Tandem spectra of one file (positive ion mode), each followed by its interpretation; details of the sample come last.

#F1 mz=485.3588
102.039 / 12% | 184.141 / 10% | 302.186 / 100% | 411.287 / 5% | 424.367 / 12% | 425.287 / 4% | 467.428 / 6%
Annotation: Ion formula C26H49N2O6+; adduct and structure open. A better scan would help confirm this. Elutes at 325 s.

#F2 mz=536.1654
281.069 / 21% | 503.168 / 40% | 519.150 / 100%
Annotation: Reads as siloxane background ion. A better scan would help confirm this. (p = 0.93). Elutes at 328 s.

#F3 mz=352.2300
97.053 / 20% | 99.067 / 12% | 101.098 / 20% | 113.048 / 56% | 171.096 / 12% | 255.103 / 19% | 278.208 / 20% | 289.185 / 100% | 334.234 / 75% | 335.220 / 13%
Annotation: Ion formula C16H34NO7+; adduct and structure open. A better scan would help confirm this. Much of the strong signal is not assigned to this ion. Elutes at 258 s.

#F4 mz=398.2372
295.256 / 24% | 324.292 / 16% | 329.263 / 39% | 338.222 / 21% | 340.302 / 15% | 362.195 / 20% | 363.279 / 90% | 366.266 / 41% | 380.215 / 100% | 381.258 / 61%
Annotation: Best ion formula, uncertain: C17H36NO9+. Another ion of the same compound would help confirm this. Much of the strong signal is not assigned to this ion. Elutes at 262 s.

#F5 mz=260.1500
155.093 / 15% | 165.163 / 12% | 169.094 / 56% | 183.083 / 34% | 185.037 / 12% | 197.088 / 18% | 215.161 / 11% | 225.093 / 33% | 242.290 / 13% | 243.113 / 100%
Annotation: Ion formula C12H22NO5+; adduct and structure open. A better scan would help confirm this. Much of the strong signal is not assigned to this ion. Elutes at 243 s.

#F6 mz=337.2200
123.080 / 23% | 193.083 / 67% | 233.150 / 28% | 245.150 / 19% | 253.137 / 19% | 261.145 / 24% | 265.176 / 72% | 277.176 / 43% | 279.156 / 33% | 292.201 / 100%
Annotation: No confident formula. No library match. Elutes at 331 s.

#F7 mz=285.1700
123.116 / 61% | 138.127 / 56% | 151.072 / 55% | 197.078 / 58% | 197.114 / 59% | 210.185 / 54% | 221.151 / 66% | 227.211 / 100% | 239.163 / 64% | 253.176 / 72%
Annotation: Best ion formula, uncertain: C15H25O5+. A better scan would help confirm this. Elutes at 269 s.

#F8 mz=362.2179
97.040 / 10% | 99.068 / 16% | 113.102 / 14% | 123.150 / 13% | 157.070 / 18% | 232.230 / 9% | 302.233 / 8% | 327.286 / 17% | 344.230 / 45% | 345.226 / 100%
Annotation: Ion formula C17H32NO7+; adduct and structure open. A better scan would help confirm this. Much of the strong signal is not assigned to this ion. Elutes at 322 s.

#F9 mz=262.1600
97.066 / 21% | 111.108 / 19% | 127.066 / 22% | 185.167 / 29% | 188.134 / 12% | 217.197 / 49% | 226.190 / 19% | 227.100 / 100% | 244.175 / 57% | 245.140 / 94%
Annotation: By mass alone: 97.066 C6H9O+. No confident formula. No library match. Elutes at 255 s.

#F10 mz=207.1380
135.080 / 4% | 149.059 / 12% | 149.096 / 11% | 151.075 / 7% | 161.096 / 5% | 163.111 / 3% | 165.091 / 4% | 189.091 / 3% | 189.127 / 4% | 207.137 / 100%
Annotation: Ion C13H19O2+, likely [M+H]+ of C13H18O2; structure open. (p = 0.75). Elutes at 334 s.
Assigned peaks: 207.137 precursor; 189.127 C13H17O+ (H2O lost); 165.091 C10H13O2+ (C3H6 lost); 163.111 C11H15O+ (C2H4O lost); 161.096 C11H13O+ (C2H6O lost); 151.075 C9H11O2+ (C4H8 lost); 149.096 C10H13O+ (C3H6O lost); 149.059 C9H9O2+ (C4H10 lost); 135.080 C9H11O+ (C4H8O lost)

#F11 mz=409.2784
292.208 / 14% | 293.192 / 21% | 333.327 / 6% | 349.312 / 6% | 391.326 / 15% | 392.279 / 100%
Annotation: Best ion formula, uncertain: C21H37N4O4+. Another ion of the same compound would help confirm this. (p = 0.51). Elutes at 366 s.

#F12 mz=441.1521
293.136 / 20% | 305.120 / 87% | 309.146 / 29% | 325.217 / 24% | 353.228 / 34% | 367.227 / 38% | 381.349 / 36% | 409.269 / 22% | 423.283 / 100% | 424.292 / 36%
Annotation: Ion formula C22H26NaO8+; adduct and structure open. A better scan would help confirm this. Elutes at 352 s.

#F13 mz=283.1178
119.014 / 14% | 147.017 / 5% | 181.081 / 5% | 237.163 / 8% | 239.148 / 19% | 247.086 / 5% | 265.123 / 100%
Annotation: Best ion formula, uncertain: C14H19O6+. A better scan would help confirm this. Much of the strong signal is not assigned to this ion. Elutes at 355 s.

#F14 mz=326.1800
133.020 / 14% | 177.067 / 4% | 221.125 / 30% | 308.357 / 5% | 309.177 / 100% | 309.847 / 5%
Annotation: Ion formula C13H28NO8+; adduct and structure open. A better scan would help confirm this. (p = 0.97). Elutes at 236 s.

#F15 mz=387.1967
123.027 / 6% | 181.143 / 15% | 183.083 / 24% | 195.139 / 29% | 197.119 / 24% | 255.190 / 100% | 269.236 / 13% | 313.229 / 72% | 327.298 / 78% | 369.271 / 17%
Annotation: Best ion formula, uncertain: C17H32NaO8+. A better scan would help confirm this. Much of the strong signal is not assigned to this ion. Elutes at 289 s.

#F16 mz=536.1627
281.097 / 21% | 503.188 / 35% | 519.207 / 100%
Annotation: Reads as siloxane background ion. A better scan would help confirm this. (p = 0.93). Elutes at 261 s.

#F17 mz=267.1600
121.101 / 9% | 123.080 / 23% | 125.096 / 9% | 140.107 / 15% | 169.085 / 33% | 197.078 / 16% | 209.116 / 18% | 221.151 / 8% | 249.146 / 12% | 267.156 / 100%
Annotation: Ion C15H23O4+, likely [M+H]+ of C15H22O4; structure open. (p = 0.86). Elutes at 308 s.
Assigned peaks: 267.156 precursor; 249.146 C15H21O3+ (H2O lost); 221.151 C14H21O2+ (CH2O2 lost); 209.116 C12H17O3+ (C3H6O lost); 169.085 C9H13O3+ (C6H10O lost); 125.096 C8H13O+; 123.080 C8H11O+; 121.101 C9H13+

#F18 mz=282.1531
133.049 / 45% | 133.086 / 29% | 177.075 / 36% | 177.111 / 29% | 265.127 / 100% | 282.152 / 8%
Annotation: Tentatively 1,3,6,9,12,15-hexaoxacycloheptadecan-2-one, O=C1OCCOCCOCCOCCOCCO1 (C11H20O7, [M+NH4]+). Class: Organic carbonic acids and derivatives. (p = 0.69). Elutes at 231 s.
Assigned peaks: 282.152 precursor; 265.127 C11H21O7+ (NH3 lost); 177.111 C8H17O4+; 177.075 C7H13O5+; 133.086 C6H13O3+; 133.049 C5H9O4+
Ranked candidates for C11H20O7 [M+NH4]+: 1,3,6,9,12,15-hexaoxacycloheptadecan-2-one, O=C1OCCOCCOCCOCCOCCO1 69%; 1,3,6,9,12,15-hexaoxacycloheptadecan-4-one, O=C1COCCOCCOCCOCCOCO1 3%; something else 28%

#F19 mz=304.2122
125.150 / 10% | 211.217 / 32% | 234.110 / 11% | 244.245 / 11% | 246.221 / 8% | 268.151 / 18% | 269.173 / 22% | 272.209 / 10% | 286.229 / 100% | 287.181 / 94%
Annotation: Neutral losses: H2O + NH3 to 269.173. No confident formula. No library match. Elutes at 350 s.

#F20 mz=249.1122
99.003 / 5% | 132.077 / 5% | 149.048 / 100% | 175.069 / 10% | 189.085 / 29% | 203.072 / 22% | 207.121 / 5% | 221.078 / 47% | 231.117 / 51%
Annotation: Ion formula C14H17O4+; adduct and structure open. A better scan would help confirm this. Much of the strong signal is not assigned to this ion. Elutes at 346 s.

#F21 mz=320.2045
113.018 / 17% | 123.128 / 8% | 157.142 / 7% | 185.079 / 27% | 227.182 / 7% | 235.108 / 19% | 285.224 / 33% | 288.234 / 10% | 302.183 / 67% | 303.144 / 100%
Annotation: Ion formula C15H30NO6+; adduct and structure open. A better scan would help confirm this. Much of the strong signal is not assigned to this ion. Elutes at 250 s.

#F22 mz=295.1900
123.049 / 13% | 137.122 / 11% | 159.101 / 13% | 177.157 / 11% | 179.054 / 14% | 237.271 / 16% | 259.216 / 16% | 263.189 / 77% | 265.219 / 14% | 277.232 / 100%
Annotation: Ion formula C17H27O4+; adduct and structure open. A better scan would help confirm this. Much of the strong signal is not assigned to this ion. Elutes at 349 s.

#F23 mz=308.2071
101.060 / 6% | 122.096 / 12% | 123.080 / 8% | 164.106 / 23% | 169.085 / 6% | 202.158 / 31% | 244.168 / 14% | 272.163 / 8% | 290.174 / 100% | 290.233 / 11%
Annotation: By mass alone: 122.096 C8H12N+. No confident formula. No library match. Elutes at 332 s.

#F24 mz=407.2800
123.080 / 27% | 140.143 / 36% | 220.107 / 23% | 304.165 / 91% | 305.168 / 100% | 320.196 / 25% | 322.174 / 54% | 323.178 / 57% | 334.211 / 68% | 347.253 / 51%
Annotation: By mass alone: 140.143 C9H18N+. No confident formula. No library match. Elutes at 337 s.

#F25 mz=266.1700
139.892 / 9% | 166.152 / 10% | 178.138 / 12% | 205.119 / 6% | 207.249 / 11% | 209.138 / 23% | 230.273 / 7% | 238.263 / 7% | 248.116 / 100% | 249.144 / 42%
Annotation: Ion formula C13H25NNaO3+; adduct and structure open. Another ion of the same compound would help confirm this. Elutes at 228 s.

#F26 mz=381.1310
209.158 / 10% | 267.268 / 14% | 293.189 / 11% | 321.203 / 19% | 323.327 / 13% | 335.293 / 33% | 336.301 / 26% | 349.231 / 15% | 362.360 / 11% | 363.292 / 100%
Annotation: Best ion formula, uncertain: C20H22NaO6+. A better scan would help confirm this. Elutes at 362 s.

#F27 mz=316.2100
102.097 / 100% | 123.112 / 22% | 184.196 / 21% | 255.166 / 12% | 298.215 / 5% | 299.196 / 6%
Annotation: Ion formula C16H30NO5+; adduct and structure open. A better scan would help confirm this. Much of the strong signal is not assigned to this ion. Elutes at 267 s.

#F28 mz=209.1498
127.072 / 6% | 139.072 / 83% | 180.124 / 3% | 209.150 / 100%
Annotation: Ranked ion formulas (unconfirmed): C8H21N2O4+ 0.16. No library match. Elutes at 259 s.

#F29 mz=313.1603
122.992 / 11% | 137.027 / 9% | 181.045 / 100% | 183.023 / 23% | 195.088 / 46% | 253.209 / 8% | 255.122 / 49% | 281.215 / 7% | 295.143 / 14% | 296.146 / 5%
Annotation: Best ion formula, uncertain: C14H26NaO6+. A better scan would help confirm this. Much of the strong signal is not assigned to this ion. Elutes at 232 s.

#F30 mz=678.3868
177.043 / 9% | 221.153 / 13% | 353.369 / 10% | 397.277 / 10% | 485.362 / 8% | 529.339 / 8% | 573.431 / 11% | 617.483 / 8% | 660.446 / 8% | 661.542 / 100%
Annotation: Ion formula C29H60NO16+; adduct and structure open. A better scan would help confirm this. Much of the strong signal is not assigned to this ion. Elutes at 271 s.

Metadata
Organism or sample type: Homo sapiens
Mass spectrometer: LTQ Orbitrap Velos
Preparation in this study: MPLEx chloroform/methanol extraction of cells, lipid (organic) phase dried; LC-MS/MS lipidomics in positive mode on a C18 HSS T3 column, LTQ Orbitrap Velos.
Treatment: icMERS-CoV infection
Material: primary lung fibroblasts
Method: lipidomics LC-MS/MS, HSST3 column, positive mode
Time: 36 h
Project: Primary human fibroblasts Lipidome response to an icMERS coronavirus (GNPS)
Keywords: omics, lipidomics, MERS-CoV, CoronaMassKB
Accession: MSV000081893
